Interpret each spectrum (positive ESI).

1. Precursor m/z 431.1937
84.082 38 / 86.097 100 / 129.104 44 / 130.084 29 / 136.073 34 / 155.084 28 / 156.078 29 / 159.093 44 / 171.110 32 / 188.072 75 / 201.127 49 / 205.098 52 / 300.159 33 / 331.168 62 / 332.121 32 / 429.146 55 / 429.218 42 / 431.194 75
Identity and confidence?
Low-mass fragments fit 86.097 C5H12N+, 84.082 C5H10N+. Formula: undetermined. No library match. tR 2.4 min.

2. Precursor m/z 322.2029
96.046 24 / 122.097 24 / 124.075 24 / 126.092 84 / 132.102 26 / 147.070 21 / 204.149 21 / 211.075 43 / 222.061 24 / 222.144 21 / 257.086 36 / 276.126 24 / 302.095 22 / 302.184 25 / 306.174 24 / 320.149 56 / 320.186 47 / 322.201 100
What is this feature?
Tentative composition C18H28NO4+. This scan alone may not settle the call. Some main peaks are unassigned, so the spectrum may be mixed. tR 2.4 min.

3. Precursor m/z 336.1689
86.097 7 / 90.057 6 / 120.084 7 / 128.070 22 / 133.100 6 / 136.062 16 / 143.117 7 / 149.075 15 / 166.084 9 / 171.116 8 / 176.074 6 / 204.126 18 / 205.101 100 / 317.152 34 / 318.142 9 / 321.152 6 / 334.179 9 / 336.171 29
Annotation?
Neutral losses: C5H8O4 to 204.126. Low-mass fragments fit 86.097 C5H12N+. Formula: undetermined. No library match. tR 2.4 min.

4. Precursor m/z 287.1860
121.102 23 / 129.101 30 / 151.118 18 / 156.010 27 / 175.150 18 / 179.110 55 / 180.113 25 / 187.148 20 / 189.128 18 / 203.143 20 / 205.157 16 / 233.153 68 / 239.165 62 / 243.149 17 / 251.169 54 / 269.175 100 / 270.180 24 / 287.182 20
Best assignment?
Neutral losses: H2O to 269.175, 3 H2O to 233.153. Tentative formulas, best first: C15H27O5+ (score 0.86, explains 54%). If right, neutral C15H26O5, [M+H]+. If C15H27O5+: peaks explained: 269.175 C15H25O4+, 239.165 C14H23O3+, 233.153 C15H21O2+, 205.157 C14H21O+, 203.143 C14H19O+, 189.128 C13H17O+, 187.148 C14H19+, 121.102 C9H13+. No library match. tR 2.4 min.

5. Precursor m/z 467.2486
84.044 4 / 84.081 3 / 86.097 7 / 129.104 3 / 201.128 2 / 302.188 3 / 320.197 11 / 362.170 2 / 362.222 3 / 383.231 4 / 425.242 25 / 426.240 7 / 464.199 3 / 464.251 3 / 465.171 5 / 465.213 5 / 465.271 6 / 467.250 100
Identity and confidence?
Low-mass fragments fit 86.097 C5H12N+, 84.081 C5H10N+. Formula: undetermined. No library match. tR 2.5 min.

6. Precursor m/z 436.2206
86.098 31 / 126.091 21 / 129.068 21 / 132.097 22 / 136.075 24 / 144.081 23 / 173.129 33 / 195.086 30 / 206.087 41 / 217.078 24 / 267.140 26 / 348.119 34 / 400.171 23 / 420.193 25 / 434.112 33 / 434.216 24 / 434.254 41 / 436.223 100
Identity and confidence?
Tentative composition C25H30N3O4+. This scan alone may not settle the call. tR 2.5 min.

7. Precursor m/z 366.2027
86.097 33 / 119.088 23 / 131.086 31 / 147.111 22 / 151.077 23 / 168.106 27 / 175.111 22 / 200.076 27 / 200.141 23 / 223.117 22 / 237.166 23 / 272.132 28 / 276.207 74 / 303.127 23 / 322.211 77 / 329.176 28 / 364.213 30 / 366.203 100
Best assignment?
Tentative composition C18H28N3O5+. This scan alone may not settle the call. tR 2.5 min.

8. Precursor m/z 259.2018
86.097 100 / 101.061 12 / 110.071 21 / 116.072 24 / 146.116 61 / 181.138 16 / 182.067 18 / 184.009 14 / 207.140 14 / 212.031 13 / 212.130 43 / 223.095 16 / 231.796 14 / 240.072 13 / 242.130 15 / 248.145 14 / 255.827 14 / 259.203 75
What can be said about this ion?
Tentative composition C13H27N2O3+. Some main peaks are unassigned, so the spectrum may be mixed. tR 2.6 min.

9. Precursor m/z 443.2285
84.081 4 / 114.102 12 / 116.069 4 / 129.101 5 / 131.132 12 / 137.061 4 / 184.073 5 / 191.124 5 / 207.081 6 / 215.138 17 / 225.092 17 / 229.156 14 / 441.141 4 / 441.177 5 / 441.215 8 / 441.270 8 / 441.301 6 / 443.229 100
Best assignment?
Low-mass fragments fit 114.102 C5H12N3+, 84.081 C5H10N+. Formula: undetermined. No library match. tR 2.6 min.

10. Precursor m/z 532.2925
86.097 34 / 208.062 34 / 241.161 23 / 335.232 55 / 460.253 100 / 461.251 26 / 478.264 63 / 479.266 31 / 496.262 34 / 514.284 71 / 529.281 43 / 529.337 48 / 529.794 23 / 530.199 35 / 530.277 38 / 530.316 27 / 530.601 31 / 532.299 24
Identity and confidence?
The ion is C26H46NO8S+. This scan alone may not settle the call. tR 2.6 min.
Candidates for C26H45NO8S [M+H]+, with the chance of each: CC(CCC(=O)NCCS(=O)(=O)O)C1CCC2C3C(O)CC4C(O)C(O)CCC4(C)C3CC(O)C12C: 0.09; CCC12CCC(O)CC1C(O)C(O)C1C3CCC(C(C)CCC(=O)NCCS(=O)(=O)O)C3C(O)CC12: 0.05; CC(CC(O)C(=O)NCCS(=O)(=O)O)C1CCC2C3C(O)CC4CC(O)CCC4(C)C3CC(O)C12C: 0.04; CC(CCC(=O)NCCS(=O)(=O)O)C1CCC2C3C(O)C(O)C4CC(O)CCC4(C)C3CC(O)C12C (in silico): 0.03; not listed: 0.79
Peak formulas, by exact mass: 532.299 precursor; 514.284 C26H44NO7S+ (loss of H2O); 478.264 C26H40NO5S+ (loss of 3 H2O); 460.253 C26H38NO4S+ (loss of H8O4); 241.161 C14H25OS+; 208.062 C10H10NO4+; 86.097 C5H12N+

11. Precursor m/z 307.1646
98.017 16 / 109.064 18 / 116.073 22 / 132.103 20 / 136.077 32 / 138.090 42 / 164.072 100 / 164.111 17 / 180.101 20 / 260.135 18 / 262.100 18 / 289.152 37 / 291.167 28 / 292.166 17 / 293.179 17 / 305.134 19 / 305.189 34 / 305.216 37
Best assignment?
Tentative composition C16H23N2O4+. Some main peaks are unassigned, so the spectrum may be mixed. tR 2.6 min.

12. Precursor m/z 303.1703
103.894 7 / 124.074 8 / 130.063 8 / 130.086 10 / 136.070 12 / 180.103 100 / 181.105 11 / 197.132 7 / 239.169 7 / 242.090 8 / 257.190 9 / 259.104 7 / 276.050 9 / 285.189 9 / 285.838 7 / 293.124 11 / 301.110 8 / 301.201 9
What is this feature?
C17H23N2O3+; most likely C17H22N2O3 as [M+H]+. No structure assigned. tR 2.6 min.
Peak formulas, by exact mass: 197.132 C15H17+; 180.103 C10H14NO2+; 130.086 C6H12NO2+; 124.074 C7H10NO+

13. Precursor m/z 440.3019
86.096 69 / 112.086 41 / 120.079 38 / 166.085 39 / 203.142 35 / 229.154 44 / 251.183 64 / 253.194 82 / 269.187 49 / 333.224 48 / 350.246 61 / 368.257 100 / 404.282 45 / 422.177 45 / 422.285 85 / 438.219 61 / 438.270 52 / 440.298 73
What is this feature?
Neutral losses: 2 H2O to 404.282. Low-mass fragments fit 86.096 C5H12N+. Formula: undetermined. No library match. tR 2.6 min.

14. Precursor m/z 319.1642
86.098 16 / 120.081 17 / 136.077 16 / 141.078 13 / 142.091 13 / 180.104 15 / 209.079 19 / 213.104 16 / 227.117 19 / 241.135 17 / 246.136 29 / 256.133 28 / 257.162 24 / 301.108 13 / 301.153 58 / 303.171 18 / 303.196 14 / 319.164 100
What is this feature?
Neutral losses: H2O to 301.153. Tentative formulas, best first: C17H23N2O4+ (score 0.78, explains 65%). If right, neutral C17H22N2O4, [M+H]+. If C17H23N2O4+: assigned ions: 301.153 C17H21N2O3+, 256.133 C16H18NO2+, 241.135 C15H17N2O+, 227.117 C14H15N2O+, 209.079 C11H13O4+, 120.081 C8H10N+, 86.098 C5H12N+. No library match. tR 2.6 min.

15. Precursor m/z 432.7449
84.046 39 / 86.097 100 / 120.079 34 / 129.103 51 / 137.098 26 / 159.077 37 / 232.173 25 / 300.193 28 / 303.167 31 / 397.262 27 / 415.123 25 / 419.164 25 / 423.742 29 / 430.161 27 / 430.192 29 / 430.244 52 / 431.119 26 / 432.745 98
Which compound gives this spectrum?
Low-mass fragments fit 86.097 C5H12N+. Formula: undetermined. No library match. tR 2.6 min.

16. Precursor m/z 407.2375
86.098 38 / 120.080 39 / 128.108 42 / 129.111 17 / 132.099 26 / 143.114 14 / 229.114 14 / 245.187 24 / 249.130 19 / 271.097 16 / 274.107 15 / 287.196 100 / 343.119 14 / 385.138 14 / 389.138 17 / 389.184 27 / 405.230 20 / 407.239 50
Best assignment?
Neutral losses: C6H10O5 to 245.187. Low-mass fragments fit 86.098 C5H12N+. Formula: undetermined. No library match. tR 2.6 min.

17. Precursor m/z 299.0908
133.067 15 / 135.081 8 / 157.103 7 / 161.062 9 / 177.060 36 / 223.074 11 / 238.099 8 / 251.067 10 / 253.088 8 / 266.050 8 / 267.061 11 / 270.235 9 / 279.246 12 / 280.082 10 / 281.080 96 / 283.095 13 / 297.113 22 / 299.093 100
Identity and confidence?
C17H15O5+; most likely C17H14O5 as [M+H]+. No structure assigned. tR 2.7 min.

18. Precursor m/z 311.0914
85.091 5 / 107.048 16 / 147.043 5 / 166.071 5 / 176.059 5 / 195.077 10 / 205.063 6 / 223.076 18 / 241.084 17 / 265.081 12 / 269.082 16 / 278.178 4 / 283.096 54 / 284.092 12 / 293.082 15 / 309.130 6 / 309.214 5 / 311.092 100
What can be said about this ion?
C18H15O5+; most likely C18H14O5 as [M+H]+. No structure assigned. tR 2.7 min.
Peak formulas, by exact mass: 311.092 precursor; 293.082 C18H13O4+ (loss of H2O); 283.096 C17H15O4+ (loss of CO); 269.082 C16H13O4+ (loss of C2H2O); 241.084 C15H13O3+ (loss of C3H2O2); 223.076 C15H11O2+ (loss of C3H4O3); 205.063 C15H9O+; 147.043 C9H7O2+; 107.048 C7H7O+

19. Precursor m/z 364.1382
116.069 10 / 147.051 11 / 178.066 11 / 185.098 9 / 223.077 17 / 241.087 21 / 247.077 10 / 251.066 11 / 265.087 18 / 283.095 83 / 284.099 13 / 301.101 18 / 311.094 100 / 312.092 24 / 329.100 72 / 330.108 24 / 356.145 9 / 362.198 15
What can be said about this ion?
Tentative composition C18H22NO7+. Another ion of the same compound would help confirm this. tR 2.7 min.
Peak formulas, by exact mass: 329.100 C18H17O6+ (loss of H2O + NH3); 283.095 C17H15O4+ (loss of CH7NO3); 265.087 C17H13O3+ (loss of CH9NO4); 241.087 C15H13O3+; 178.066 C13H8N+

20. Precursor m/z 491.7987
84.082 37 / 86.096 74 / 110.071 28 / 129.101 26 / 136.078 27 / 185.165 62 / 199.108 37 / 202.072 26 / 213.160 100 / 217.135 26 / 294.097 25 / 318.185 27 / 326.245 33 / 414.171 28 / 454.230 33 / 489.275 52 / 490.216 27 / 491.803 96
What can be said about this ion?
Low-mass fragments fit 86.096 C5H12N+, 84.082 C5H10N+. Formula: undetermined. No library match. tR 2.7 min.

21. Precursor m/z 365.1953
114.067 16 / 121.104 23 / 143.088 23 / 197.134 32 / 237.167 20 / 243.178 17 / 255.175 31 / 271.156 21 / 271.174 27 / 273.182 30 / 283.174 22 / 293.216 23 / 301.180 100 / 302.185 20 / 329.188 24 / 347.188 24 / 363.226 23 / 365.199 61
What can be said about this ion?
C20H29O6+; most likely C20H28O6 as [M+H]+. No structure assigned. tR 2.8 min.

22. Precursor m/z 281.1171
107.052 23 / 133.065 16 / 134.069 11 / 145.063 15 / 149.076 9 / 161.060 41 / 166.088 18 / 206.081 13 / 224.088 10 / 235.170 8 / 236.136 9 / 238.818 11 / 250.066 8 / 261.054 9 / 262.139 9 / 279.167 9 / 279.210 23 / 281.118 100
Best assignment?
Tentative composition C18H17O3+. tR 2.8 min.

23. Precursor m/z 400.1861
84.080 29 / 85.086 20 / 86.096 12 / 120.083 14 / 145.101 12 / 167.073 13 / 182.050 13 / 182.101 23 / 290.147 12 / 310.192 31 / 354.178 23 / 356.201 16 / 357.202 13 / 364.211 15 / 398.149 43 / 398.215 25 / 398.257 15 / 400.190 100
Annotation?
Neutral losses: HCl to 364.211. Low-mass fragments fit 86.096 C5H12N+, 84.080 C5H10N+. Formula: undetermined. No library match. tR 2.8 min.

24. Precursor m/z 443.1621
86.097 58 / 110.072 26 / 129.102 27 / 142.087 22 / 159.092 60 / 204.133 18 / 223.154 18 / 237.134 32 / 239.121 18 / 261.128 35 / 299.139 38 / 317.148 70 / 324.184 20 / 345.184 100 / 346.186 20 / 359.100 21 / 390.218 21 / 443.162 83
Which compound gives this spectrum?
C16H32N2O8PS+; most likely C16H31N2O8PS as [M+H]+. No structure assigned. Class: Carboxylic acids and derivatives. This scan alone may not settle the call. tR 2.8 min.
Candidates for C16H31N2O8PS [M+H]+, with the chance of each: CCCCC(=O)SCCNC(=O)CCNC(=O)C(O)C(C)(C)COP(=O)(O)O (in silico): 0.10; CC(C)CC(=O)SCCNC(=O)CCNC(=O)C(O)C(C)(C)COP(=O)(O)O (in silico): 0.04; not listed: 0.86
Peak formulas, by exact mass: 443.162 precursor; 345.184 C16H29N2O4S+ (loss of H3PO4); 324.184 C14H30NO5S+; 261.128 C11H21N2O3S+; 223.154 C10H23O5+; 142.087 C7H12NO2+; 129.102 C6H13N2O+; 86.097 C5H12N+

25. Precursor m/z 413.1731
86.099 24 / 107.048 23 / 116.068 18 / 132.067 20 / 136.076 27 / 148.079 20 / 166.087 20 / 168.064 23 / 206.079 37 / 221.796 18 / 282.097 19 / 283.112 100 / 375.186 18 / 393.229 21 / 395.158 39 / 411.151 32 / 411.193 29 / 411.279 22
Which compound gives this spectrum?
C19H29N2O6S+; most likely C19H28N2O6S as [M+H]+. No structure assigned. This scan alone may not settle the call. tR 2.8 min.
Candidates for C19H28N2O6S [M+H]+, with the chance of each: CC(C)(CO)C(O)C(=O)NCCC(=O)NCCSC(=O)Cc1ccc(O)cc1 (in silico): 0.17; not listed: 0.83
Peak formulas, by exact mass: 283.112 C13H19N2O3S+; 282.097 C13H16NO6+; 166.087 C9H12NO2+; 148.079 C6H14NOS+; 136.076 C8H10NO+

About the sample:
Sample origin: Mus musculus
Instrument: maXis
This injection: material: cecum; treatment: control with PIC
Data set: CalTech murine model autism study
